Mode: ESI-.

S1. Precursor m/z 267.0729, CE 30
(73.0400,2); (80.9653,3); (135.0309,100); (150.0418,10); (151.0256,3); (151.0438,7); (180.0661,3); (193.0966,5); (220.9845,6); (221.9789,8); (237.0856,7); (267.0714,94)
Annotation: Tentatively Inosine, O=c1nc[nH]c2c1ncn2C1OC(CO)C(O)C1O or a related isomer (C10H12N4O5, [M-H]-). Confidence 0.55. tR 1.3 min.
Peak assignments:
m/z 135.0309 C5H3N4O-
m/z 267.0714 C10H11N4O5- precursor
Candidates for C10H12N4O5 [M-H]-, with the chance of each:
0.48 Inosine, O=c1nc[nH]c2c1ncn2C1OC(CO)C(O)C1O
0.33 Allopurinol riboside, OCC1OC(n2ncc3c(O)ncnc32)C(O)C1O
0.19 something else

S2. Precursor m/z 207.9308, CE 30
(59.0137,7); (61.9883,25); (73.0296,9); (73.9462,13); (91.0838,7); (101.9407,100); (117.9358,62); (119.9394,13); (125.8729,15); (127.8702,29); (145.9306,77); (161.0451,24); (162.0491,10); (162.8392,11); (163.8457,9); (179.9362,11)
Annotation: Reads as inorganic or metal-containing ion. Confidence 0.80. tR 1.3 min.

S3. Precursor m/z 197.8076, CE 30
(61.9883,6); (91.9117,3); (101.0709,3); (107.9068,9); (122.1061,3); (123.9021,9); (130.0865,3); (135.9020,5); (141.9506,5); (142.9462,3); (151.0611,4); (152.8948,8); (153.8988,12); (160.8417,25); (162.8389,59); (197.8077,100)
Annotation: Reads as inorganic or metal-containing ion. A better scan would help confirm this. Confidence 0.78. tR 1.3 min.

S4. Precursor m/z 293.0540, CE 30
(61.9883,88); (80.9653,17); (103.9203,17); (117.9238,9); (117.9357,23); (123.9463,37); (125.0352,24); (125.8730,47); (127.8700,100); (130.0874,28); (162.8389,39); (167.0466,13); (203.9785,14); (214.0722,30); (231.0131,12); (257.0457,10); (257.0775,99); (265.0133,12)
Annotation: Composition C10H14ClN2O6-; not identified further. tR 1.3 min.

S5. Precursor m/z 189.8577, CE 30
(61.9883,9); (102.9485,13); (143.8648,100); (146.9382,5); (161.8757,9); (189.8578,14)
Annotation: Reads as inorganic or metal-containing ion. A better scan would help confirm this. Confidence 0.78. tR 1.3 min.

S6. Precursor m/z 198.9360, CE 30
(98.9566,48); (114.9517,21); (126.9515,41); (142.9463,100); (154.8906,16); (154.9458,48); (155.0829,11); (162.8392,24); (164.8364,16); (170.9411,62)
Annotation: Reads as inorganic or metal-containing ion. Confidence 0.80. tR 1.3 min.

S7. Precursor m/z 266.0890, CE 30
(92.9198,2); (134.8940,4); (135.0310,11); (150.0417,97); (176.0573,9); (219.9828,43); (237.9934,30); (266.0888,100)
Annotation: Tentatively 2'-Deoxyguanosine, N=c1nc(O)c2ncn(C3CC(O)C(CO)O3)c2[nH]1 (C10H13N5O4, [M-H]-). Likely class: Purine nucleosides. Confidence 0.64. tR 1.3 min.
Peak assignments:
m/z 135.0310 C5H3N4O-
m/z 150.0417 C5H4N5O-
m/z 176.0573 C7H6N5O- (C3H6O3 lost)
m/z 266.0888 C10H12N5O4- precursor
Candidates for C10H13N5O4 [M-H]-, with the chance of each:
0.64 2'-Deoxyguanosine, N=c1nc(O)c2ncn(C3CC(O)C(CO)O3)c2[nH]1
0.06 O=c1[nH]c(NC2CC(O)C(CO)O2)nc2nc[nH]c12
0.30 something else

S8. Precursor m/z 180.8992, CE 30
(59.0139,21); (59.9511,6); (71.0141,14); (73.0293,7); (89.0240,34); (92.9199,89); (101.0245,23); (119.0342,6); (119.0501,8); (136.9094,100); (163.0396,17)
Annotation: Reads as inorganic or metal-containing ion. Confidence 0.80. The spectrum may be mixed. tR 1.3 min.

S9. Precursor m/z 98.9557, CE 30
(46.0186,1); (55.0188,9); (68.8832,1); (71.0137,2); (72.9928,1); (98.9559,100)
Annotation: Unassigned. tR 1.3 min.

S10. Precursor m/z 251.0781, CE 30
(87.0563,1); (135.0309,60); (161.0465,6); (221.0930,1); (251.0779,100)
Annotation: Tentatively Deoxyinosine, O=c1[nH]cnc2c1ncn2C1CC(O)C(CO)O1 (C10H12N4O4, [M-H]-). Likely class: Purine nucleosides. Confidence 0.61. tR 1.3 min.
Peak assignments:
m/z 135.0309 C5H3N4O-
m/z 161.0465 C7H5N4O- (C3H6O3 lost)
m/z 251.0779 C10H11N4O4- precursor
Candidates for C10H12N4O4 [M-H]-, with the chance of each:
0.61 Deoxyinosine, O=c1[nH]cnc2c1ncn2C1CC(O)C(CO)O1
0.03 1-[4-hydroxy-5-(hydroxymethyl)oxolan-2-yl]-7H-purin-6-one, O=c1c2[nH]cnc2ncn1C1CC(O)C(CO)O1
0.36 something else

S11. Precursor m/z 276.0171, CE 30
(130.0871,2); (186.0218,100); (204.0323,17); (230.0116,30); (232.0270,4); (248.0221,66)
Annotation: Best ion formula, uncertain: C9H10NO7S-. Confidence 0.67. tR 1.3 min.
Peak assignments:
m/z 186.0218 C7H8NO3S- (C2H2O4 lost)
m/z 204.0323 C7H10NO4S- (C2O3 lost)
m/z 230.0116 C8H8NO5S- (CH2O2 lost)
m/z 248.0221 C8H10NO6S- (CO lost)

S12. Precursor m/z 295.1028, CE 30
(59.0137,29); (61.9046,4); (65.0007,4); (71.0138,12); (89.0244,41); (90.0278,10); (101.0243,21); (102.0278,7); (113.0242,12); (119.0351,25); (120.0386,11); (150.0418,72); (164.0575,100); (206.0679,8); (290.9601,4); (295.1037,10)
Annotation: Composition C11H19O9-; not identified further. A better scan would help confirm this. Some main peaks are unassigned, so the spectrum may be mixed. tR 1.3 min.

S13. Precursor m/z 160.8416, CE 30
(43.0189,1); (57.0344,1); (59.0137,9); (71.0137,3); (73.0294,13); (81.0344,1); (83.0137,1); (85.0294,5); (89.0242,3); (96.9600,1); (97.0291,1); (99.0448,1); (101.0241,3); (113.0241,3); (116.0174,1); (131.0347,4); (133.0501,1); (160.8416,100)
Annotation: Not annotated. tR 1.3 min.

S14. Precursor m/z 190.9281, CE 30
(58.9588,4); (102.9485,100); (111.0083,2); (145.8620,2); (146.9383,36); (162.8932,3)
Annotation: Reads as inorganic or metal-containing ion. Confidence 0.80. tR 1.3 min.

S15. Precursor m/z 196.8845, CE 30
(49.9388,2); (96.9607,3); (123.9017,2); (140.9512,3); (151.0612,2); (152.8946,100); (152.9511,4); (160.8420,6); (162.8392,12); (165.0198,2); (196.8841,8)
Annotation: Reads as inorganic or metal-containing ion. Confidence 0.80. tR 1.3 min.

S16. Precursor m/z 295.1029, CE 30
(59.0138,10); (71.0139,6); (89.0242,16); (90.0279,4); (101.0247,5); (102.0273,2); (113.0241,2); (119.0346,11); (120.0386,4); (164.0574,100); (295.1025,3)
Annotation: Composition C11H19O9-; not identified further. A better scan would help confirm this. Some main peaks are unassigned, so the spectrum may be mixed. tR 1.3 min.

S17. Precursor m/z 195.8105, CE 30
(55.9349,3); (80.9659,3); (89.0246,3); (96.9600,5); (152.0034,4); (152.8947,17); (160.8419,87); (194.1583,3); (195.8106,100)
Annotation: Reads as inorganic or metal-containing ion. A better scan would help confirm this. Confidence 0.78. tR 1.3 min.

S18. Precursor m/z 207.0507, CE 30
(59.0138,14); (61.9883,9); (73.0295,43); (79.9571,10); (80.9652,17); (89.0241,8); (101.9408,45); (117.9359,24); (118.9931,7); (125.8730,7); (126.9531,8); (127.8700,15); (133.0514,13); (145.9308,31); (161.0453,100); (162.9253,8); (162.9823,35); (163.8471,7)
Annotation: Composition C7H11O7-; not identified further. A better scan would help confirm this. tR 1.3 min.

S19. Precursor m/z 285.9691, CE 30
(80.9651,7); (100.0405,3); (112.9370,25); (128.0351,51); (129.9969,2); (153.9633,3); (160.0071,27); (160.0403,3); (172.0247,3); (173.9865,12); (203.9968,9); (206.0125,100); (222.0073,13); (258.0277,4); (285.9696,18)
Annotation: Mass differences fit SO3 to 206.0125. Ranked ion formulas (unconfirmed): C6H8NO8S2- 0.70. If right, neutral C6H9NO8S2, [M-H]-. Assuming C6H8NO8S2-: peaks explained: 222.0073 C6H8NO6S-, 206.0125 C6H8NO5S-, 203.9968 C6H6NO5S-, 173.9865 C5H4NO4S-, 160.0071 C5H6NO3S-, 128.0351 C5H6NO3-, 112.9370 HO3S2-, 80.9651 HO3S-. tR 1.3 min.

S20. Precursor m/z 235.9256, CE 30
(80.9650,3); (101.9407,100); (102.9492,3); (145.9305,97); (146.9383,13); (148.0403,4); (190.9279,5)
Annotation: Reads as inorganic or metal-containing ion. Confidence 0.80. tR 1.3 min.

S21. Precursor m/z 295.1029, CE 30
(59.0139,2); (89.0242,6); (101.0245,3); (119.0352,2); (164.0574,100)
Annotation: Composition C11H19O9-; not identified further. A better scan would help confirm this. Some main peaks are unassigned, so the spectrum may be mixed. tR 1.3 min.

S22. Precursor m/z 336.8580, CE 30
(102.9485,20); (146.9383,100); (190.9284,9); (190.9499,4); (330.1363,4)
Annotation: Reads as inorganic or metal-containing ion. Confidence 0.80. tR 1.3 min.

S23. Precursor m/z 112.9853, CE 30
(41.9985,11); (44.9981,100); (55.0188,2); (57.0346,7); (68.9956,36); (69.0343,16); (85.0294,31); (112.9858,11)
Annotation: C2F3O2-; most likely C2HF3O2 as [M-H]-. No structure assigned. Some main peaks are unassigned, so the spectrum may be mixed. tR 1.3 min.

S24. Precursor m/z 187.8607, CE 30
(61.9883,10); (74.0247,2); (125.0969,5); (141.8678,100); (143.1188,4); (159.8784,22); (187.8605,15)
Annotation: Reads as inorganic or metal-containing ion. Confidence 0.80. tR 1.3 min.

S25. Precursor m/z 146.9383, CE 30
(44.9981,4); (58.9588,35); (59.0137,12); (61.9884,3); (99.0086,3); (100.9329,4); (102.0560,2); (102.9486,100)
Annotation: Probably not a sample metabolite as such: iron adduct ion, FeC2H3O4-. Confidence 0.97. tR 1.3 min.

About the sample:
Species: Mus musculus
MS platform: Thermo Orbitrap Exploris 120
This injection: extract: 80% methanol-water; strain: C57BL/6J; dose: 12 mg/kg; material: ileal contents; time: 8 weeks; treatment: sodium fluoride (gavage)
Title: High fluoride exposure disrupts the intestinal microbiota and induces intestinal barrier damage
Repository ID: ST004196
